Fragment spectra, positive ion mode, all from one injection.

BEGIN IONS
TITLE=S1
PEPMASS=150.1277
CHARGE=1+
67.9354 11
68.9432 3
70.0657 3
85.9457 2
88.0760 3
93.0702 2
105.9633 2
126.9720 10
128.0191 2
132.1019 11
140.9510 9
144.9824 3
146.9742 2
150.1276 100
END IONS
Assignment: By mass alone: 93.0702 C7H9+, 70.0657 C4H8N+. Often a marker: 70.0657 (proline immonium); isomers are possible. Eluted at 249 s.

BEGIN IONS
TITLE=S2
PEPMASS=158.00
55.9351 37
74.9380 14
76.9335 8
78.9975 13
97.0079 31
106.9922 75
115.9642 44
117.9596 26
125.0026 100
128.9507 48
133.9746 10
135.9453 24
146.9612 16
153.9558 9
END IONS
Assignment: Likely inorganic or metal-containing ion. Eluted at 249 s.

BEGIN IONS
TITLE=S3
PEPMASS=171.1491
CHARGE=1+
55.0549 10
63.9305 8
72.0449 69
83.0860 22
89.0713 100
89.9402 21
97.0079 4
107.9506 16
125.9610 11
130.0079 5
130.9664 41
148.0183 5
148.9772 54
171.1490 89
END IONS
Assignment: By mass alone: 89.0713 C3H9N2O+, 83.0860 C6H11+, 72.0449 C3H6NO+, 55.0549 C4H7+. Eluted at 249 s.

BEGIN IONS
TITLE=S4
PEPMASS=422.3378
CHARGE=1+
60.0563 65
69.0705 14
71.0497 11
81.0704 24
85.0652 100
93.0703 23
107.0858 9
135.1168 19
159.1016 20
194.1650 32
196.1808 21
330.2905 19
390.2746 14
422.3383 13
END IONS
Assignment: By mass alone: 159.1016 C8H15O3+, 107.0858 C8H11+, 93.0703 C7H9+, 85.0652 C5H9O+, 81.0704 C6H9+, 71.0497 C4H7O+, 69.0705 C5H9+. Eluted at 249 s.

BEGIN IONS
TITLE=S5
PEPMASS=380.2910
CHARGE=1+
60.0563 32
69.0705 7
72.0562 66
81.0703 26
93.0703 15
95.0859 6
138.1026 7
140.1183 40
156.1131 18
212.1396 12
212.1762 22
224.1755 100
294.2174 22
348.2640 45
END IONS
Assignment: By mass alone: 156.1131 C7H14N3O+, 140.1183 C7H14N3+, 138.1026 C7H12N3+, 95.0859 C7H11+, 93.0703 C7H9+, 81.0703 C6H9+, 69.0705 C5H9+. Eluted at 250 s.

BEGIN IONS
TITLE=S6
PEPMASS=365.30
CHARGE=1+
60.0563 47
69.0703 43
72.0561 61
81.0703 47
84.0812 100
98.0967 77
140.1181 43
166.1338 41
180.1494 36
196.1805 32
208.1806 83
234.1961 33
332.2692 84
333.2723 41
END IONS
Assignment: Likely formula C21H37N3O2 ([M+H]+, ion C21H38N3O2+). Class: Prenol lipids. The selected precursor is its M+1 isotope peak. Eluted at 250 s.

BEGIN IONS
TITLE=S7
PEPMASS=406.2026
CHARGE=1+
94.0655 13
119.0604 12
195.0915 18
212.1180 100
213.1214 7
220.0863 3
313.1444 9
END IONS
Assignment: By mass alone: 119.0604 C7H7N2+, 94.0655 C6H8N+. Eluted at 251 s.

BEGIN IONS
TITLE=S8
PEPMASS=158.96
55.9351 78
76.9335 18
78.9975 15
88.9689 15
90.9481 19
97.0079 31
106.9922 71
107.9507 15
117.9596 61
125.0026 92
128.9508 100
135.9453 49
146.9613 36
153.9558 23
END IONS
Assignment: Likely inorganic or metal-containing ion. Eluted at 251 s.

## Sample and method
Organism: Euphorbiaceae
MS platform: Q-Exactive Plus
Preparation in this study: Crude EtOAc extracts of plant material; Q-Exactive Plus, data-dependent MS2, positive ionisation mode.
Extract: ethyl acetate
Method: Q-Exactive Plus, ddMS2, positive mode
Setting: New Caledonia
Material: plant crude extract
Project: New Caledonian Euphorbiaceae part1
